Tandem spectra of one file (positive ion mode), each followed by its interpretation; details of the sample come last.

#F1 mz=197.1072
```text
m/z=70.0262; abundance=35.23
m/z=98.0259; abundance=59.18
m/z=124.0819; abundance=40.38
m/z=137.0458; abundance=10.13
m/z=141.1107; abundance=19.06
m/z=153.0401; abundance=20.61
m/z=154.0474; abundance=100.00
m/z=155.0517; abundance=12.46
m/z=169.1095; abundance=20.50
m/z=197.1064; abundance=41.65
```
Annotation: No annotation. Elutes at 4.4 min.

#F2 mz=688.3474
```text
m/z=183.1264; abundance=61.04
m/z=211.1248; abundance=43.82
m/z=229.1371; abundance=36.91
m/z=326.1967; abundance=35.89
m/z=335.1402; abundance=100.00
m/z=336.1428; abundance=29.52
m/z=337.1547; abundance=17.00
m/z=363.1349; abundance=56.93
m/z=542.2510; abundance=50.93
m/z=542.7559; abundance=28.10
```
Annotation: No annotation. Elutes at 4.2 min.

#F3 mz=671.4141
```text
m/z=120.0504; abundance=7.04
m/z=217.1144; abundance=10.76
m/z=245.1115; abundance=13.54; label=C8H15N5O4+•
m/z=263.1239; abundance=6.12; label=C10H19N2O6+
m/z=279.1568; abundance=8.84; label=C12H19N6O2+
m/z=360.1824; abundance=12.04; label=C21H22N5O+
m/z=376.2146; abundance=21.89; label=C24H28N2O2+•
m/z=377.2178; abundance=5.44
m/z=473.2715; abundance=100.00; label=C20H37N6O7+
m/z=474.2747; abundance=30.64
```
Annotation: Ion formula probably C35H55N6O7+. This spectrum alone may not be enough to confirm it. Elutes at 3.4 min.

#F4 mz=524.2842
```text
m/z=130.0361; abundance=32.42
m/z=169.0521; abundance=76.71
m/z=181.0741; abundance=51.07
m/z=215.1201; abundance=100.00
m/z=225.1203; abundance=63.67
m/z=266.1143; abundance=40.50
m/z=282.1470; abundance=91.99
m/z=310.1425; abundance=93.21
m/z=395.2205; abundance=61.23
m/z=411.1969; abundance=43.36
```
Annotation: Unknown. Elutes at 3.5 min.

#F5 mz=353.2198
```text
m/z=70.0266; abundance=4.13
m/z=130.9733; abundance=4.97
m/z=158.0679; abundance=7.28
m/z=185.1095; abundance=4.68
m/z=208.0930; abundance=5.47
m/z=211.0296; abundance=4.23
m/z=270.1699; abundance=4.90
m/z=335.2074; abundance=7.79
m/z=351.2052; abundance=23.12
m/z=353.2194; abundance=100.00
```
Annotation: Unassigned. Elutes at 4.1 min.

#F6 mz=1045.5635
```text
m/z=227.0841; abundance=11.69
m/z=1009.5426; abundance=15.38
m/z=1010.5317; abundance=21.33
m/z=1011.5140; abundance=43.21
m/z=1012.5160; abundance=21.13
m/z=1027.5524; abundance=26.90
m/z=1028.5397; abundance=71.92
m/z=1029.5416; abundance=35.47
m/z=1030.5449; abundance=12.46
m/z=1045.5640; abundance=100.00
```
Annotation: Mass differences fit H2O to 1027.5524, 2 H2O to 1009.5426. Elutes at 4.2 min.

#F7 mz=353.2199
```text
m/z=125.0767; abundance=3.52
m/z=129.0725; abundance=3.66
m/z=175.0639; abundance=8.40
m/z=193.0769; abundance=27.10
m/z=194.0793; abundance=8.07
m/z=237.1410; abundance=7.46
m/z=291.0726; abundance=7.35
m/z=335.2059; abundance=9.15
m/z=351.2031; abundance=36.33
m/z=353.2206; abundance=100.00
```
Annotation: Not annotated. Elutes at 4.0 min.

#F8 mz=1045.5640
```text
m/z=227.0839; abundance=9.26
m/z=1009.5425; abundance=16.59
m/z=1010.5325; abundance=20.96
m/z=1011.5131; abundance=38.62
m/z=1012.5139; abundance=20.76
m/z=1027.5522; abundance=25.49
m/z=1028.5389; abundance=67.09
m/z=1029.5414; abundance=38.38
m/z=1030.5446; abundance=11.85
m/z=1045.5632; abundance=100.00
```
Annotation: Mass differences fit H2O to 1027.5522, 2 H2O to 1009.5425. Elutes at 4.2 min.

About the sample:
Study organism: Skin microbe isolates
Mass spectrometer: impact HD
Preparation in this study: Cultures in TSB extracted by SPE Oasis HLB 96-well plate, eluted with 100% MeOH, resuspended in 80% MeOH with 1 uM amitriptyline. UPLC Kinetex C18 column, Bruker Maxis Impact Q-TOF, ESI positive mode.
Medium: TSB
Setting: human skin isolate
Material: culture extract of skin isolate
Extract: SPE HLB, 100% MeOH elution
Data set: Human Skin Microbiome Isolates
